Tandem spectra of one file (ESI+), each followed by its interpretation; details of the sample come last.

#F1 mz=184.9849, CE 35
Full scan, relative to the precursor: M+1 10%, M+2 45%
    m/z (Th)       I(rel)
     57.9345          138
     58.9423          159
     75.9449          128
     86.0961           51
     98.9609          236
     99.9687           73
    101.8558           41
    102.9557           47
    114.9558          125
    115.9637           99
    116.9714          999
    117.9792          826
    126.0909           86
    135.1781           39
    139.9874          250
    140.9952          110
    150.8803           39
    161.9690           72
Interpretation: Reads as inorganic or metal-containing ion. Elutes at 7.5 min.

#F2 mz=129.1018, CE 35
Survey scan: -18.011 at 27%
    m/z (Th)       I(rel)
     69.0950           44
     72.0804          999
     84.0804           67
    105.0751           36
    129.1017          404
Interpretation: Likely formula C6H12N2O ([M+H]+, ion C6H13N2O+). Elutes at 7.5 min.
Peak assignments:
  72.0804 C4H10N+ (C2H3NO lost)
  84.0804 C5H10N+ (CH3NO lost)
  129.1017 precursor
Candidates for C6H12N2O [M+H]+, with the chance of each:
  0.16 2-amino-1-pyrrolidin-1-ylethanone, NCC(=O)N1CCCC1
  0.84 something else

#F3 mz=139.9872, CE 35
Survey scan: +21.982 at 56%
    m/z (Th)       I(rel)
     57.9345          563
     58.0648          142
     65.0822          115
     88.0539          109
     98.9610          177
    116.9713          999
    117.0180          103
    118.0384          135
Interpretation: Reads as inorganic or metal-containing ion. Elutes at 7.5 min.

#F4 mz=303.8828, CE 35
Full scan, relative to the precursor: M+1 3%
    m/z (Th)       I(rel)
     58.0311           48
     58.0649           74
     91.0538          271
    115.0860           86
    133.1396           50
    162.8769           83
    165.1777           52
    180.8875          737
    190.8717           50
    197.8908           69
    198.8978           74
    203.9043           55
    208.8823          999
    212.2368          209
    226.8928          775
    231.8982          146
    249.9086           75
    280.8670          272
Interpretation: Reads as inorganic or metal-containing ion. Elutes at 7.5 min.

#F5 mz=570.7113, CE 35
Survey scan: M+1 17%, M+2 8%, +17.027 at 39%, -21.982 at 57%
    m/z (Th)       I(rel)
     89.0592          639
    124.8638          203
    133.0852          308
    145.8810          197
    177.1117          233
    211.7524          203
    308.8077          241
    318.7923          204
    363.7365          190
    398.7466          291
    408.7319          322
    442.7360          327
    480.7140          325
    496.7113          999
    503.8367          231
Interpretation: Reads as inorganic or metal-containing ion. Elutes at 7.5 min.

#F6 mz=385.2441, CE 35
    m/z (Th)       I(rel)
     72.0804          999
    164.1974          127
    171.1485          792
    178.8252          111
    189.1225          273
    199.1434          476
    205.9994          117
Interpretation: Likely formula C18H32N4O5 ([M+H]+, ion C18H33N4O5+). A better scan would help confirm this. Elutes at 7.5 min.
Peak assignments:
  72.0804 C4H10N+
  171.1485 C9H19N2O+
  189.1225 C8H17N2O3+
  199.1434 C10H19N2O2+

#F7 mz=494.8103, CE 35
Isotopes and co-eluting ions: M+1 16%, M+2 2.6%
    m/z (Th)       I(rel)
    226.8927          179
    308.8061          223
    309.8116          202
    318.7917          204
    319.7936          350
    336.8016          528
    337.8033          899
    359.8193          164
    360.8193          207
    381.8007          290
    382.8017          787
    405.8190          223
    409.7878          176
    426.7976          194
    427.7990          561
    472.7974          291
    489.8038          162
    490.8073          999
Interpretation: Reads as inorganic or metal-containing ion. Elutes at 7.4 min.

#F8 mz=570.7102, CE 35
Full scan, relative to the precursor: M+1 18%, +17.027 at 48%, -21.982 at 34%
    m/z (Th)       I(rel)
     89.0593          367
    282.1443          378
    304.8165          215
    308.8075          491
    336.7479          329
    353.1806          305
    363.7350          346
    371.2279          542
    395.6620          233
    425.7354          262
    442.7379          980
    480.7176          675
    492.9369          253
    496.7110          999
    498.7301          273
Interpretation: Reads as inorganic or metal-containing ion. Elutes at 7.4 min.

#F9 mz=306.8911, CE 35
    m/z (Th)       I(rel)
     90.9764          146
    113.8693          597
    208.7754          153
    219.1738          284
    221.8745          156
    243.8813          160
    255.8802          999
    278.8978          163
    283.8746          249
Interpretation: Reads as inorganic or metal-containing ion. Elutes at 7.4 min.

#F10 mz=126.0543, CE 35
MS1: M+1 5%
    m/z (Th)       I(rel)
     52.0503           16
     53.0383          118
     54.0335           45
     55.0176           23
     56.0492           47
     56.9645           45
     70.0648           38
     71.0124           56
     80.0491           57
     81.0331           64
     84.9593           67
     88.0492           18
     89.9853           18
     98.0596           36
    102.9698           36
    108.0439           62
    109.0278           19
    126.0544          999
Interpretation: Likely formula C6H7NO2 ([M+H]+, ion C6H8NO2+). Elutes at 7.5 min.
Peak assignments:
  53.0383 C4H5+ (C2H3NO2 lost)
  54.0335 C3H4N+ (C3H4O2 lost)
  55.0176 C3H3O+ (C3H5NO lost)
  56.0492 C3H6N+ (C3H2O2 lost)
  70.0648 C4H8N+ (C2O2 lost)
  71.0124 C3H3O2+ (C3H5N lost)
  80.0491 C5H6N+ (CH2O2 lost)
  81.0331 C5H5O+ (CH3NO lost)
  98.0596 C5H8NO+ (CO lost)
  108.0439 C6H6NO+ (H2O lost)
  109.0278 C6H5O2+ (NH3 lost)
  126.0544 precursor
Candidates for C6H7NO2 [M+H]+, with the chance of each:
  0.09 7-methyl-4H-1,4-oxazepin-5-one, CC1=CC(=O)NC=CO1
  0.06 2-methyl-4H-1,4-oxazepin-5-one, CC1=CNC(=O)C=CO1
  0.04 Cc1occc(=O)c1N (in silico)
  0.03 2-methyl-1,4-oxazepin-6-ol, CC1=CN=CC(O)=CO1
  0.03 Cc1c(N)occc1=O (in silico)
  0.75 something else

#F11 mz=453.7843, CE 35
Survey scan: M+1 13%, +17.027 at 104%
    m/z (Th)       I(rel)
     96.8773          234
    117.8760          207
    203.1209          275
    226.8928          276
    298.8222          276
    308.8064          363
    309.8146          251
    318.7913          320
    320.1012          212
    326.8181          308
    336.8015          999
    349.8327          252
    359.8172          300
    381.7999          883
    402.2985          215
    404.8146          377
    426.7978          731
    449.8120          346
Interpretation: Reads as inorganic or metal-containing ion. Elutes at 7.4 min.

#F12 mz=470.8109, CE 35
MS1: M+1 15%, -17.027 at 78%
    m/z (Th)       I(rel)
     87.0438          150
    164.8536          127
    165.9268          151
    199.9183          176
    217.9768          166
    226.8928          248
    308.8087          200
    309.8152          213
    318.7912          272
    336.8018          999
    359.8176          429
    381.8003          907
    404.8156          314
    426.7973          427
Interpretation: Reads as inorganic or metal-containing ion. Elutes at 7.5 min.

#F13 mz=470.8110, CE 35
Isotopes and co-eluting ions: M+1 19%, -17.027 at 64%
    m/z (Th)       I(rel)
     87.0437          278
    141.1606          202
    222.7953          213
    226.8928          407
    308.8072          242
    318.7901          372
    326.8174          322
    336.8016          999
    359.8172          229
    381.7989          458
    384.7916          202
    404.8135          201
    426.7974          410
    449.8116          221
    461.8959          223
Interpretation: Reads as inorganic or metal-containing ion. Elutes at 7.5 min.

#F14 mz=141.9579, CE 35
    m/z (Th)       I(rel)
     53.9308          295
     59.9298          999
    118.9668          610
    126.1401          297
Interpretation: Reads as inorganic or metal-containing ion. The spectrum may be mixed. Elutes at 7.5 min.

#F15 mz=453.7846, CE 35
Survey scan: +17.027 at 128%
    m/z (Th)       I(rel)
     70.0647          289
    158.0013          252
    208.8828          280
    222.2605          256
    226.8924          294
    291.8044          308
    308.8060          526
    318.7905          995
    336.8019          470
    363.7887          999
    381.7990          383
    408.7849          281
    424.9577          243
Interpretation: Reads as inorganic or metal-containing ion. Elutes at 7.5 min.

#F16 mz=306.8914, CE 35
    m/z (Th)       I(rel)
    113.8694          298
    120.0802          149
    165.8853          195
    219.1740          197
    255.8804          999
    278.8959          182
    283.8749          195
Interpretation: Reads as inorganic or metal-containing ion. Elutes at 7.5 min.

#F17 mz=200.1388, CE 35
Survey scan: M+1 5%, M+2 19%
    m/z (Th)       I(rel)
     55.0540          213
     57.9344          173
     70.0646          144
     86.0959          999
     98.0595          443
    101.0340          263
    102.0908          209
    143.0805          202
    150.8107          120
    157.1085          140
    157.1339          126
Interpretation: Tentative composition C9H18N3O2+. Elutes at 7.5 min.
Peak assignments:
  55.0540 C4H7+
  70.0646 C4H8N+
  86.0959 C5H12N+
  98.0595 C5H8NO+
  101.0340 C3H5N2O2+ (C6H13N lost)
  102.0908 C5H12NO+ (C4H6N2O lost)
  143.0805 C6H11N2O2+ (C3H7N lost)

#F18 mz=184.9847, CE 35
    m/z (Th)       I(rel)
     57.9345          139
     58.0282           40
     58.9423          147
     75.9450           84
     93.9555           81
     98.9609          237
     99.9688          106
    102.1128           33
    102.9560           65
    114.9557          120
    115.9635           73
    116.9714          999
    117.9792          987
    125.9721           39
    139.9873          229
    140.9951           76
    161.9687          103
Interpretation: Reads as inorganic or metal-containing ion. Elutes at 7.4 min.

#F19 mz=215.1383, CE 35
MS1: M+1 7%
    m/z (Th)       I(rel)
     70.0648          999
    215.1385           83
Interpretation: Tentative composition C10H19N2O3+. Elutes at 7.5 min.
Peak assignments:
  70.0648 C4H8N+
  215.1385 precursor
Candidates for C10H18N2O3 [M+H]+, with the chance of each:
  0.15 H-Pro-Val-OH, CC(C)C(NC(=O)C1CCCN1)C(=O)O
  0.85 something else

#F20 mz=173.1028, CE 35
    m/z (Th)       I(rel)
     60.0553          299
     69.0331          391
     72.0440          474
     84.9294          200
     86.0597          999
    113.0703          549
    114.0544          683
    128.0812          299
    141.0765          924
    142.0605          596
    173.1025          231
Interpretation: Likely formula C6H12N4O2 ([M+H]+, ion C6H13N4O2+). The spectrum may be mixed. Elutes at 7.4 min.
Peak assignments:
  69.0331 C4H5O+
  72.0440 C3H6NO+
  86.0597 C4H8NO+ (C2H5N3O lost)
  113.0703 C5H9N2O+ (CH4N2O lost)
  114.0544 C5H8NO2+ (CH5N3 lost)
  128.0812 C5H10N3O+ (CH3NO lost)
  141.0765 C5H9N4O+ (CH4O lost)
  142.0605 C5H8N3O2+ (CH5N lost)
  173.1025 precursor

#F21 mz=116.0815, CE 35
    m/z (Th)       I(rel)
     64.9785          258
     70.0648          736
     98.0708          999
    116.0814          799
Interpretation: Likely formula C4H9N3O ([M+H]+, ion C4H10N3O+). The spectrum may be mixed. Elutes at 7.5 min.
Peak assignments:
  98.0708 C4H8N3+ (H2O lost)
  116.0814 precursor
Candidates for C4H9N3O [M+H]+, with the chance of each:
  0.25 3-azidobutan-2-ol, CC(O)C(C)N=[N+]=[N-]
  0.04 N-Nitrosopiperazine (NPAZ), O=NN1CCNCC1
  0.71 something else

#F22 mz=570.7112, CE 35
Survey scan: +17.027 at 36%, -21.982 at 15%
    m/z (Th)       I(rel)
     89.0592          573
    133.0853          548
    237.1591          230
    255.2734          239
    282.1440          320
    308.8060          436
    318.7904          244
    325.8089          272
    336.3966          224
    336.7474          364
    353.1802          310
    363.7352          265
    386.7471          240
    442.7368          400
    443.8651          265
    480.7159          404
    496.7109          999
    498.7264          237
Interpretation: Reads as inorganic or metal-containing ion. Elutes at 7.5 min.

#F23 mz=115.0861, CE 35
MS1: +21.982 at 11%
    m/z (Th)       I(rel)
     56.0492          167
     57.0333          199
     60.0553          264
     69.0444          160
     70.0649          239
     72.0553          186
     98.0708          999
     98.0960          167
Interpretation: Likely formula C5H10N2O ([M+H]+, ion C5H11N2O+). Some main peaks are unassigned, so the spectrum may be mixed. Elutes at 7.4 min.

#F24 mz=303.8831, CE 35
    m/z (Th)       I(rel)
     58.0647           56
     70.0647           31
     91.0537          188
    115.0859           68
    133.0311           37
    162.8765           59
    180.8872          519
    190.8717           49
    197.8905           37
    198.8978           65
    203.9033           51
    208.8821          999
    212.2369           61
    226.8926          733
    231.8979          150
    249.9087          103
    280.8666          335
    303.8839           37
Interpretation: Reads as inorganic or metal-containing ion. Elutes at 7.5 min.

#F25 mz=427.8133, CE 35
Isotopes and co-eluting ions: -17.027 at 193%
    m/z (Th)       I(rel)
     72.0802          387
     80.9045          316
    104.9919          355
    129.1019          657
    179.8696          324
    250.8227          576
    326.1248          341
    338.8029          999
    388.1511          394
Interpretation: Tentative composition C7H4BrKNO9S2+. A better scan would help confirm this. Some main peaks are unassigned, so the spectrum may be mixed. Elutes at 7.4 min.

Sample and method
Organism or sample type: Homo sapiens
MS platform: Obitrap ID-X Tribrid
Clinical group: deceased body donor
Method: HILIC, positive ESI, metabolomics
Decomposition stage: Skeletonised
Time: 834 days post-mortem
Material: tibial bone
Dataset: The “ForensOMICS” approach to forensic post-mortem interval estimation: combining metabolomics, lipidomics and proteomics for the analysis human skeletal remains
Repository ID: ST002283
